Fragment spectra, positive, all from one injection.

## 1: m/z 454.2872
421.268;3145
419.256;4885 <C21H40O6P+>
417.242;3909
341.305;3259
340.294;2240
339.290;6484
338.280;2468
337.273;6626
263.238;3831 <C18H31O+>
155.010;10000 <C3H8O5P+>
Tentative composition C21H45NO7P+. This scan alone may not settle the call. Confidence 0.84. Elutes at 28.5 min. Energy setting: 20.

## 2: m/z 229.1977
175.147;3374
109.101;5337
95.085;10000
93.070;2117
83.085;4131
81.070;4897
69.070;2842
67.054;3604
Tentative composition C13H26NO2+. The selected precursor is its M+1 isotope peak. Confidence 0.59. Elutes at 28.5 min. Energy setting: 20.

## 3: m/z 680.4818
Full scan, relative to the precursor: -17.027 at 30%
664.456;5010
663.454;10000 <C42H64O4P+>
607.389;2096 <C38H56O4P+>
[M+NH4]+ of C42H63O4P; best candidate, uncertain: Tris(2,4-di-tert-butylphenyl)phosphate, CC(C)(C)c1ccc(OP(=O)(Oc2ccc(C(C)(C)C)cc2C(C)(C)C)Oc2ccc(C(C)(C)C)cc2C(C)(C)C)c(C(C)(C)C)c1. Confidence 0.51. Elutes at 28.5 min. Energy setting: 20.
Structure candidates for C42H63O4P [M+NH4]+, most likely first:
  Tris(2,4-di-tert-butylphenyl)phosphate, CC(C)(C)c1ccc(OP(=O)(Oc2ccc(C(C)(C)C)cc2C(C)(C)C)Oc2ccc(C(C)(C)C)cc2C(C)(C)C)c(C(C)(C)C)c1 0.51
  not listed 0.49

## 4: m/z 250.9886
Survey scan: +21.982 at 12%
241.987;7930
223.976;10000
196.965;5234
Reads as inorganic or metal-containing ion. This scan alone may not settle the call. Confidence 0.78. Elutes at 28.6 min. Energy setting: 20.

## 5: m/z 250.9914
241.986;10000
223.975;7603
Reads as inorganic or metal-containing ion. Confidence 0.80. Elutes at 28.7 min. Energy setting: 20.

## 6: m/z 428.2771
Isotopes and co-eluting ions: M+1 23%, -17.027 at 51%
394.247;2666
393.241;7002 <C19H38O6P+>
314.277;1519
313.273;10000
155.009;3931 <C3H8O5P+>
Composition C19H43NO7P+; not identified further. This scan alone may not settle the call. Confidence 0.96. Elutes at 28.7 min. Energy setting: 20.

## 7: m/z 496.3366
496.340;10000 <C24H51NO7P+ (precursor)>
184.071;5493 <C5H15NO4P+>
104.107;3328 <C5H14NO+>
Composition C24H51NO7P+; not identified further. Confidence 1.00. Elutes at 28.7 min. Energy setting: 20.

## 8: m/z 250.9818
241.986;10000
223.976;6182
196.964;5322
Reads as inorganic or metal-containing ion. This scan alone may not settle the call. Confidence 0.71. Elutes at 28.8 min. Energy setting: 20.

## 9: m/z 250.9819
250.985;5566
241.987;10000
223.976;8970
Reads as inorganic or metal-containing ion. This scan alone may not settle the call. Confidence 0.74. Elutes at 28.8 min. Energy setting: 20.

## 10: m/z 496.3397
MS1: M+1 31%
496.339;10000 <C24H51NO7P+ (precursor)>
184.074;5073
104.107;5552 <C5H14NO+>
Composition C24H51NO7P+; not identified further. Class: Glycerophospholipids. This scan alone may not settle the call. Confidence 0.98. Elutes at 28.9 min. Energy setting: 20.

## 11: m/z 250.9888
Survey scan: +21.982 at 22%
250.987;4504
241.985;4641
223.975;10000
Reads as inorganic or metal-containing ion. Confidence 0.80. Elutes at 29.0 min. Energy setting: 20.

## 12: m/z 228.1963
109.101;3340 <C8H13+>
95.086;10000 <C7H11+>
81.071;3225 <C6H9+>
67.054;4653 <C5H7+>
Composition C13H26NO2+; not identified further. This scan alone may not settle the call. Confidence 0.97. Elutes at 29.1 min. Energy setting: 20.

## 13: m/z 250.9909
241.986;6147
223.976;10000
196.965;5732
Reads as inorganic or metal-containing ion. This scan alone may not settle the call. Confidence 0.78. Elutes at 29.2 min. Energy setting: 20.

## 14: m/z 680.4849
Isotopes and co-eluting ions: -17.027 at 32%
665.459;1666
664.460;4299
663.451;10000 <C42H64O4P+>
607.393;2260 <C38H56O4P+>
[M+NH4]+ of C42H63O4P; best candidate, uncertain: Tris(2,4-di-tert-butylphenyl)phosphate, CC(C)(C)c1ccc(OP(=O)(Oc2ccc(C(C)(C)C)cc2C(C)(C)C)Oc2ccc(C(C)(C)C)cc2C(C)(C)C)c(C(C)(C)C)c1. Confidence 0.51. Elutes at 29.3 min. Energy setting: 20.
Structure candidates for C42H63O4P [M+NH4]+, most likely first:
  Tris(2,4-di-tert-butylphenyl)phosphate, CC(C)(C)c1ccc(OP(=O)(Oc2ccc(C(C)(C)C)cc2C(C)(C)C)Oc2ccc(C(C)(C)C)cc2C(C)(C)C)c(C(C)(C)C)c1 0.51
  not listed 0.49

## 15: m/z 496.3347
496.341;10000 <C24H51NO7P+ (precursor)>
184.072;4470 <C5H15NO4P+>
104.107;3953 <C5H14NO+>
Composition C24H51NO7P+; not identified further. Confidence 1.00. Elutes at 29.3 min. Energy setting: 20.

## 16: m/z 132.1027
86.096;7100 <C5H12N+>
73.065;10000 <C4H9O+>
Tentative composition C6H14NO2+. This scan alone may not settle the call. Confidence 0.82. Elutes at 29.4 min. Energy setting: 20.

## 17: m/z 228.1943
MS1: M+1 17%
109.100;4604 <C8H13+>
95.085;10000 <C7H11+>
81.070;3835 <C6H9+>
Composition C13H26NO2+; not identified further. Confidence 1.00. Elutes at 29.4 min. Energy setting: 20.

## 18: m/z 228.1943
109.100;4543 <C8H13+>
95.086;10000 <C7H11+>
83.085;5210 <C6H11+>
Composition C13H26NO2+; not identified further. Confidence 1.00. Elutes at 29.5 min. Energy setting: 20.

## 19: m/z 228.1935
109.103;5127 <C8H13+>
95.085;10000 <C7H11+>
81.069;5840 <C6H9+>
Composition C13H26NO2+; not identified further. Confidence 1.00. Elutes at 29.5 min. Energy setting: 20.

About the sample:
Source: Homo sapiens
Instrument: Bruker Impact II QqTOF
Study design: Serum metabolomics of adults with NAFLD-related cirrhosis, grouped as compensated or decompensated at baseline. The study asks whether serum metabolic signatures support gut microbial signatures of hepatic decompensation.
Material: serum
Method: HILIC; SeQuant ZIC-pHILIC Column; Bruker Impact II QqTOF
Clinical group: compensated NAFLD-related cirrhosis
Sample: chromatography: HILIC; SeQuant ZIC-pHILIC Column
Dataset: Cirrhosis-related metabolomics study
Accession: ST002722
